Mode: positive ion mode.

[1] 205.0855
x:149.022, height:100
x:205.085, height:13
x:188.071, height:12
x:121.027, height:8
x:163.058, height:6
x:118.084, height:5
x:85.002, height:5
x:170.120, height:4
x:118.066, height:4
[M+H-H2O]+ of C12H14O4; probably Monobutyl phthalate, CCCCOC(=O)c1ccccc1C(=O)O or a near isomer. Likely class: Benzene and substituted derivatives. Elutes at 3.1 min.
Peak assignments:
  149.022 C8H5O3+ (C4H8 lost)
  205.085 C12H13O3+ (precursor)
Structure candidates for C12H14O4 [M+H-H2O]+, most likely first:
  Monobutyl phthalate, CCCCOC(=O)c1ccccc1C(=O)O: 0.37
  not listed: 0.63

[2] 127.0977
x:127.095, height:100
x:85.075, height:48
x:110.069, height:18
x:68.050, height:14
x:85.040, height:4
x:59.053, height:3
Low-mass fragments fit 85.075 C4H9N2+, 68.050 C4H6N+. Elutes at 0.1 min.

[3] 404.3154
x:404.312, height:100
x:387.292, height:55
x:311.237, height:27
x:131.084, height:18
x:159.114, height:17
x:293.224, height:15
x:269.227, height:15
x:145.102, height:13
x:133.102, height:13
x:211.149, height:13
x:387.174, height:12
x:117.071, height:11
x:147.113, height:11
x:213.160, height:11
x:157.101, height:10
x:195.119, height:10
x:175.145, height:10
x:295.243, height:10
Low-mass fragments fit 157.101 C12H13+, 145.102 C11H13+, 133.102 C10H13+. Elutes at 2.8 min.

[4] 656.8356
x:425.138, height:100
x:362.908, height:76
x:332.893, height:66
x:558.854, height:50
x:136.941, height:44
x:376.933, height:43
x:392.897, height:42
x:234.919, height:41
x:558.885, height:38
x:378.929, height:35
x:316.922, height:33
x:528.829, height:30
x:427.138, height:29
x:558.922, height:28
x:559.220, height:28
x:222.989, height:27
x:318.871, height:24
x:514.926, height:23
Likely inorganic or metal-containing ion. Elutes at 0.5 min.

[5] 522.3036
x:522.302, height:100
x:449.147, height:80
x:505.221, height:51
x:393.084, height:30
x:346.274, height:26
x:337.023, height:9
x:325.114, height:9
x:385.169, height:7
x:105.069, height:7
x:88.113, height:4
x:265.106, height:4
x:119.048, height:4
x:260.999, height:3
Mass differences fit C6H8O6 to 346.274. Low-mass fragments fit 105.069 C8H9+. Elutes at 1.0 min.

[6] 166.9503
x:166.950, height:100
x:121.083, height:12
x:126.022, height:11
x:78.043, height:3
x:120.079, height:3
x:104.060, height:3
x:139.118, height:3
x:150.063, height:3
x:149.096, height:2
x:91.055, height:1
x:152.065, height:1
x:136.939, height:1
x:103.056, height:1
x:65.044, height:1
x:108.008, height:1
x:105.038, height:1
No confident match or formula. Elutes at 0.4 min.

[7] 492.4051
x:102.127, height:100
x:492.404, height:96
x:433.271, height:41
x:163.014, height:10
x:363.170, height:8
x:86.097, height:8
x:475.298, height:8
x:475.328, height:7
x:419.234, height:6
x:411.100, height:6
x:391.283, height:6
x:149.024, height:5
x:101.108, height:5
Low-mass fragments fit 102.127 C6H16N+, 86.097 C5H12N+. Elutes at 2.9 min.

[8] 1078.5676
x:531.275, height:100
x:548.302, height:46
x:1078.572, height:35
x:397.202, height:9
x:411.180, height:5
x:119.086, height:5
Ion formula probably C66H80NO12+. This ion alone may not settle the call. Much of the strong signal is not assigned to this ion. Elutes at 2.1 min.

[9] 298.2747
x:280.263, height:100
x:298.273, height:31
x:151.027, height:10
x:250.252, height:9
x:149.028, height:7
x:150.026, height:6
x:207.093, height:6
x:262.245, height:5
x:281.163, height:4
Likely formula C18H35NO2 ([M+H]+, ion C18H36NO2+). Elutes at 1.3 min.
Peak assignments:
  250.252 C17H32N+ (CH4O2 lost)
  280.263 C18H34NO+ (H2O lost)
  298.273 C18H36NO2+ (precursor)

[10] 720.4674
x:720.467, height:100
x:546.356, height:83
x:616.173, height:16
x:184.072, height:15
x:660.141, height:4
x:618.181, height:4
Ranked ion formulas (unconfirmed): C40H66NO10+ (score 0.15, explains 49%). Elutes at 1.5 min.

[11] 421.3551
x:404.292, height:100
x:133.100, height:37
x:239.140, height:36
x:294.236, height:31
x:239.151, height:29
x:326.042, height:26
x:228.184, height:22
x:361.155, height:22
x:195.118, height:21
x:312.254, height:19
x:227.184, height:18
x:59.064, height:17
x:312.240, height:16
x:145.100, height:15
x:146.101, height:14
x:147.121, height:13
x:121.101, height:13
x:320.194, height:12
Low-mass fragments fit 121.101 C9H13+. Elutes at 2.1 min.

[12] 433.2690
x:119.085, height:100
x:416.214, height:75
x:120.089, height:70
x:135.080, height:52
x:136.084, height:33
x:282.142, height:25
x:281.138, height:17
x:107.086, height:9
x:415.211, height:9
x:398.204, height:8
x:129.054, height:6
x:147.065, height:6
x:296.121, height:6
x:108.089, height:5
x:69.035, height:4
Low-mass fragments fit 119.085 C9H11+, 107.086 C8H11+. Elutes at 0.6 min.

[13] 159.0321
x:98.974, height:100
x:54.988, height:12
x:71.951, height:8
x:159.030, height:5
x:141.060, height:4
Likely inorganic or metal-containing ion. Elutes at 0.1 min.

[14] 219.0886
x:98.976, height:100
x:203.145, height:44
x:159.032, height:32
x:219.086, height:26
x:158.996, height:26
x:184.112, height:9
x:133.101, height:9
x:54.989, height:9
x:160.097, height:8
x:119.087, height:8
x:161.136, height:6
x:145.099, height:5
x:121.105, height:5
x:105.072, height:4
Likely metal adduct ion. Elutes at 3.1 min.

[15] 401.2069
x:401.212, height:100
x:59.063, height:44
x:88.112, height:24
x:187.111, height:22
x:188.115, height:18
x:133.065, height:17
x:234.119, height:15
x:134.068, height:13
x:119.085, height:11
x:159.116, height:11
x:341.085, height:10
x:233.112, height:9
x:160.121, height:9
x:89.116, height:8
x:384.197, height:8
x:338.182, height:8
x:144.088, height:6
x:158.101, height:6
Low-mass fragments fit 119.085 C9H11+, 88.112 C5H14N+. Elutes at 1.0 min.

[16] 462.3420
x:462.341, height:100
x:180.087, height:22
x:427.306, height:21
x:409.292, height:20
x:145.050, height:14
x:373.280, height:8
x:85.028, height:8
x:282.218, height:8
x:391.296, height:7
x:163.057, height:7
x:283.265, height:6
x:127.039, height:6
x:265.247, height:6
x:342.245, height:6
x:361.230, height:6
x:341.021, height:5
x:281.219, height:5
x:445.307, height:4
Ion formula probably C24H48NO7+. Elutes at 2.2 min.

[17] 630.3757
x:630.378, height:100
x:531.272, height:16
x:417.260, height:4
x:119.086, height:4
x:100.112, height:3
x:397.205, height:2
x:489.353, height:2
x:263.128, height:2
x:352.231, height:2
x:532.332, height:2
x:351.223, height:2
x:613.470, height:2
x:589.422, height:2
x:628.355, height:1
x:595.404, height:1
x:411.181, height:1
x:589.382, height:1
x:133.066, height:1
Low-mass fragments fit 119.086 C9H11+, 100.112 C6H14N+. Elutes at 2.2 min.

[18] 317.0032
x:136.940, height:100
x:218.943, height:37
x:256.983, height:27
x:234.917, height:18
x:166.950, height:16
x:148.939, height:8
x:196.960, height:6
Likely inorganic or metal-containing ion. Elutes at 0.4 min.

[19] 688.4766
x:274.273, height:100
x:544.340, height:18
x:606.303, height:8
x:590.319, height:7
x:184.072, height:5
Ranked ion formulas (unconfirmed): C40H66NO8+ (score 0.15, explains 58%). Elutes at 1.1 min.

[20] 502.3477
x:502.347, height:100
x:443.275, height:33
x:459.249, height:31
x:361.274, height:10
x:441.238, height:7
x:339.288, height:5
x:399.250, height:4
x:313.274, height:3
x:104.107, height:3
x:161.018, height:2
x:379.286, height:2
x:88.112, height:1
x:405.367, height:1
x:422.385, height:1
Mass differences fit C3H9N to 443.275. Low-mass fragments fit 104.107 C5H14NO+. Elutes at 1.7 min.

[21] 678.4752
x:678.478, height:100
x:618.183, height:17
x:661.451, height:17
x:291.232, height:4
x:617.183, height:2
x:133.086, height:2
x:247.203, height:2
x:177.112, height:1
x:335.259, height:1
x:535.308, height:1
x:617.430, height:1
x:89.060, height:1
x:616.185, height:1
Composition C35H68NO11+; not identified further. Elutes at 1.4 min.
Peak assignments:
  89.060 C4H9O2+
  133.086 C6H13O3+
  177.112 C8H17O4+
  291.232 C19H31O2+
  335.259 C21H35O3+
  535.308 C26H47O11+
  661.451 C35H65O11+ (NH3 lost)
  678.478 C35H68NO11+ (precursor)

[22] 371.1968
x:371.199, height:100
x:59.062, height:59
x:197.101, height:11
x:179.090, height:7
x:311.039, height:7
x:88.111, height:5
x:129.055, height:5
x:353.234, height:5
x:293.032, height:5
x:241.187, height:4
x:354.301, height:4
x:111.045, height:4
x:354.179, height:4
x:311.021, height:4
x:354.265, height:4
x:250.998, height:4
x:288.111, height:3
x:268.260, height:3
Low-mass fragments fit 111.045 C6H7O2+, 88.111 C5H14N+. Elutes at 0.1 min.

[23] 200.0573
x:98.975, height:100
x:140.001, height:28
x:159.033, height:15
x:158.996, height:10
Likely calcium adduct ion: CaC7H14NO3+. Elutes at 2.9 min.

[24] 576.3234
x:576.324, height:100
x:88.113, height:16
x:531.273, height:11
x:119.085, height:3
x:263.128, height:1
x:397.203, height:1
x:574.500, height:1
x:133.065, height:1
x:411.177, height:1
Low-mass fragments fit 119.085 C9H11+, 88.113 C5H14N+. Elutes at 2.1 min.

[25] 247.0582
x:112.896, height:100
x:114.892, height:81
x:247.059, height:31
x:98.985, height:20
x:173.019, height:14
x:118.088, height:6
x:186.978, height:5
Likely formula C6H15O8P ([M+H]+, ion C6H16O8P+). Much of the strong signal is not assigned to this ion. Elutes at 0.4 min.

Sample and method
Organism or sample type: Mus musculus
Genotype: wild type
Method: QTOF positive mode
Material: liver
Medium: high fat diet for 10 weeks
Study: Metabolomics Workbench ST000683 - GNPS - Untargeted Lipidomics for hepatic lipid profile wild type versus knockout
